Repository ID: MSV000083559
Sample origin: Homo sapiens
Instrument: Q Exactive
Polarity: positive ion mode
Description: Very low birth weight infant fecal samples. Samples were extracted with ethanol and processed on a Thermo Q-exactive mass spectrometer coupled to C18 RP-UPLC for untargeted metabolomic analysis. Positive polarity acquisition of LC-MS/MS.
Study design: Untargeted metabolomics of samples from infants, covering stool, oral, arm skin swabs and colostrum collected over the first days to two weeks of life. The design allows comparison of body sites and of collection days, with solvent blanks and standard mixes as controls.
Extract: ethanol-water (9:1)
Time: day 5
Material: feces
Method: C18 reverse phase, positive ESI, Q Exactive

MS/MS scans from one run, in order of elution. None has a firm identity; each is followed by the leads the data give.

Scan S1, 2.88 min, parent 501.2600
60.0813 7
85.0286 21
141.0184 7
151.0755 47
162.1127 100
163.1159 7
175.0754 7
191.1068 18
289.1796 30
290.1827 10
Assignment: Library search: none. Candidate ion formulas, none certain: C27H37N2O7+, score 0.15. Low-mass fragments fit 85.0286 C4H5O2+, 60.0813 C3H10N+. Possible markers: 85.0286 (the acylcarnitine marker).

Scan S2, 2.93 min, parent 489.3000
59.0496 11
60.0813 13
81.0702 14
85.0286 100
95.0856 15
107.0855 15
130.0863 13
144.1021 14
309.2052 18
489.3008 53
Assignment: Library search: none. Candidate ion formulas, none certain: C24H45N2O6S+, score 0.17. Low-mass fragments fit 107.0855 C8H11+, 95.0856 C7H11+, 85.0286 C4H5O2+, 81.0702 C6H9+, 60.0813 C3H10N+, 59.0496 C3H7O+. Possible markers: 85.0286 (the acylcarnitine marker).

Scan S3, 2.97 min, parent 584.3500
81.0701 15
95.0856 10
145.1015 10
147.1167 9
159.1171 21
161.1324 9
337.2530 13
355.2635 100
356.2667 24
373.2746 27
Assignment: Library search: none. No formula scored well. Low-mass fragments fit 161.1324 C12H17+, 159.1171 C12H15+, 147.1167 C11H15+, 145.1015 C11H13+, 95.0856 C7H11+, 81.0701 C6H9+.

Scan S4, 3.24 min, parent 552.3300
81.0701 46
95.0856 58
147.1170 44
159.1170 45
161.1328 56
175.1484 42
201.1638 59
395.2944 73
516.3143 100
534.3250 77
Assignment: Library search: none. Candidate ion formulas, none certain: C33H46NO6+, score 0.09. Low-mass fragments fit 161.1328 C12H17+, 159.1170 C12H15+, 147.1170 C11H15+, 95.0856 C7H11+, 81.0701 C6H9+.

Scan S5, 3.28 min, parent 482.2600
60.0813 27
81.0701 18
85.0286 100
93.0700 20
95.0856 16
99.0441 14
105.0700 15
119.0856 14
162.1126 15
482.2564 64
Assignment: Best ion formula, uncertain: C21H40NO11+. This spectrum alone may not be enough to confirm it.
Peak formulas, by exact mass: 482.2564 = C21H40NO11+ (precursor); 162.1126 = C7H16NO3+; 119.0856 = C9H11+; 105.0700 = C8H9+; 99.0441 = C5H7O2+; 95.0856 = C7H11+; 93.0700 = C7H9+; 85.0286 = C4H5O2+; 81.0701 = C6H9+

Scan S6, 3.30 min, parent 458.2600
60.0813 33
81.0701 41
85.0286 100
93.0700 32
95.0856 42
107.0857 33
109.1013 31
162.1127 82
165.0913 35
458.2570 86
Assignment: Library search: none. Candidate ion formulas, none certain: C19H40NO11+, score 0.36. Low-mass fragments fit 109.1013 C8H13+, 107.0857 C8H11+, 95.0856 C7H11+, 93.0700 C7H9+, 85.0286 C4H5O2+, 81.0701 C6H9+, 60.0813 C3H10N+. Possible markers: 85.0286 (the acylcarnitine marker).

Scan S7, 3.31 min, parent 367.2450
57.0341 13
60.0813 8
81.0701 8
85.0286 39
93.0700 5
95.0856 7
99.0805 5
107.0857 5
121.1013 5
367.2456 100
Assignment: Best ion formula, uncertain: C19H36NaO5+. This scan alone may not settle the call.
Peak formulas, by exact mass: 367.2456 = C19H36NaO5+ (precursor); 121.1013 = C9H13+; 107.0857 = C8H11+; 99.0805 = C6H11O+; 95.0856 = C7H11+; 93.0700 = C7H9+; 85.0286 = C4H5O2+; 81.0701 = C6H9+; 57.0341 = C3H5O+
Ranked candidates for C19H36O5 [M+Na]+: bempedoic acid, CC(C)(CCCCCC(O)CCCCCC(C)(C)C(=O)O)C(=O)O 0.18; none of these 0.82

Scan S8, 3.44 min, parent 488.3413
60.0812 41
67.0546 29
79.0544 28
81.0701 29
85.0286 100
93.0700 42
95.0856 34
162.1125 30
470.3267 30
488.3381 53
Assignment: C29H46NO5+; most likely C29H45NO5 as [M+H]+. No structure assigned. Class: Fatty Acyls.
Peak formulas, by exact mass: 488.3381 = C29H46NO5+ (precursor); 470.3267 = C29H44NO4+; 162.1125 = C7H16NO3+; 95.0856 = C7H11+; 93.0700 = C7H9+; 85.0286 = C4H5O2+; 81.0701 = C6H9+; 79.0544 = C6H7+; 67.0546 = C5H7+; 60.0812 = C3H10N+

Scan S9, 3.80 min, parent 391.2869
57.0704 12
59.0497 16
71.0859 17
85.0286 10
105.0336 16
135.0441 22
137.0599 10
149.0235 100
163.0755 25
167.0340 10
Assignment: Best ion formula, uncertain: C24H39O4+. Class: Benzene and substituted derivatives.
Peak formulas, by exact mass: 167.0340 = C8H7O4+; 163.0755 = C10H11O2+; 149.0235 = C8H5O3+; 137.0599 = C8H9O2+; 135.0441 = C8H7O2+; 105.0336 = C7H5O+; 85.0286 = C4H5O2+; 71.0859 = C5H11+; 59.0497 = C3H7O+; 57.0704 = C4H9+

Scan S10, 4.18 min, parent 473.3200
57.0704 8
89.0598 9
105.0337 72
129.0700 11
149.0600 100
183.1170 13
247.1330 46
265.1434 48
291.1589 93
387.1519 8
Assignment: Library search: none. No formula scored well. Low-mass fragments fit 129.0700 C10H9+, 89.0598 C4H9O2+, 57.0704 C4H9+.

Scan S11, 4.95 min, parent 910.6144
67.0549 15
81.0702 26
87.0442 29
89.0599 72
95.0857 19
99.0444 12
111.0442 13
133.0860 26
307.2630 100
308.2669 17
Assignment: Best ion formula, uncertain: C46H88NO16+.
Peak formulas, by exact mass: 307.2630 = C20H35O2+; 133.0860 = C6H13O3+; 111.0442 = C6H7O2+; 99.0444 = C5H7O2+; 95.0857 = C7H11+; 89.0599 = C4H9O2+; 87.0442 = C4H7O2+; 81.0702 = C6H9+; 67.0549 = C5H7+

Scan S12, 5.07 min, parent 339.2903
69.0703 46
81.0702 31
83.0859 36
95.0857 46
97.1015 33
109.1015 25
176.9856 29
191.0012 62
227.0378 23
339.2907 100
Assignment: Composition C21H39O3+; not identified further. Class: Glycerolipids.
Peak formulas, by exact mass: 339.2907 = C21H39O3+ (precursor); 109.1015 = C8H13+; 97.1015 = C7H13+; 95.0857 = C7H11+; 83.0859 = C6H11+; 81.0702 = C6H9+; 69.0703 = C5H9+

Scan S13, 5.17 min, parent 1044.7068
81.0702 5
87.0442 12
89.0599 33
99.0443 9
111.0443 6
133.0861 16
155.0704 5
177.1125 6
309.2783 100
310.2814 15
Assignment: Best ion formula, uncertain: C52H102NO19+.
Peak formulas, by exact mass: 309.2783 = C20H37O2+; 177.1125 = C8H17O4+; 155.0704 = C8H11O3+; 133.0861 = C6H13O3+; 111.0443 = C6H7O2+; 99.0443 = C5H7O2+; 89.0599 = C4H9O2+; 87.0442 = C4H7O2+; 81.0702 = C6H9+

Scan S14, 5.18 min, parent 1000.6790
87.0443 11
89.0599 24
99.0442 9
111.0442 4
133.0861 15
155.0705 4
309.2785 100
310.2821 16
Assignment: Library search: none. No formula scored well. Low-mass fragments fit 89.0599 C4H9O2+, 87.0443 C4H7O2+. Possible markers: 89.0599 (polyethylene glycol unit).

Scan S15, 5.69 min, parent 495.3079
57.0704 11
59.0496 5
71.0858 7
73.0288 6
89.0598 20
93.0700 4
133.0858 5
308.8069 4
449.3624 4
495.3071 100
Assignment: C29H44NaO5+; most likely C29H44O5 as [M+Na]+. No structure assigned. This ion alone may not settle the call.
Peak formulas, by exact mass: 495.3071 = C29H44NaO5+ (precursor); 93.0700 = C7H9+; 73.0288 = C3H5O2+; 71.0858 = C5H11+; 59.0496 = C3H7O+; 57.0704 = C4H9+

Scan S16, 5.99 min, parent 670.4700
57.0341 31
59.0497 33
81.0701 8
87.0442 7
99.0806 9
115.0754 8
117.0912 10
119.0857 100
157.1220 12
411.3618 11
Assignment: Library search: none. Candidate ion formulas, none certain: C40H64NO7+, score 0.47; C37H68NO7S+, score 0.17. Low-mass fragments fit 119.0857 C9H11+, 87.0442 C4H7O2+, 81.0701 C6H9+, 59.0497 C3H7O+, 57.0341 C3H5O+.

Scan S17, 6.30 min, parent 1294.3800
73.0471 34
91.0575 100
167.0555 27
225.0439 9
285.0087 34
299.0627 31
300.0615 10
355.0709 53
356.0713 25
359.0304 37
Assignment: Reads as siloxane background ion.

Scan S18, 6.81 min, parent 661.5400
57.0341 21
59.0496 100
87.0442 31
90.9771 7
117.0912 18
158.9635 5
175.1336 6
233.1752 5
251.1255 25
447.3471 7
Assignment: Best ion formula, uncertain: C39H74NaO6+.
Peak formulas, by exact mass: 447.3471 = C26H48NaO4+; 251.1255 = C12H20NaO4+; 233.1752 = C12H25O4+; 175.1336 = C9H19O3+; 117.0912 = C6H13O2+; 87.0442 = C4H7O2+; 59.0496 = C3H7O+; 57.0341 = C3H5O+

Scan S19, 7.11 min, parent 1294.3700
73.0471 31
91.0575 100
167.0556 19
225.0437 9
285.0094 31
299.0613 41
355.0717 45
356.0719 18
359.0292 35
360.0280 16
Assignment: Reads as siloxane background ion.

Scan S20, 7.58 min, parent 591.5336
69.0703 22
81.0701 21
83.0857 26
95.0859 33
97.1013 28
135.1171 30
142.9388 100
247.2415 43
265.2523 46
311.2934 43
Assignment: Best ion formula, uncertain: C38H71O4+. This spectrum alone may not be enough to confirm it.
Peak formulas, by exact mass: 311.2934 = C20H39O2+; 265.2523 = C18H33O+; 247.2415 = C18H31+; 135.1171 = C10H15+; 97.1013 = C7H13+; 95.0859 = C7H11+; 83.0857 = C6H11+; 81.0701 = C6H9+; 69.0703 = C5H9+

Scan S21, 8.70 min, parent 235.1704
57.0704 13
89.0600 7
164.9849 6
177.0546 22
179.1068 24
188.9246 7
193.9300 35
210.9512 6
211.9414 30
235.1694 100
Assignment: C15H23O2+; most likely C15H22O2 as [M+H]+. No structure assigned.
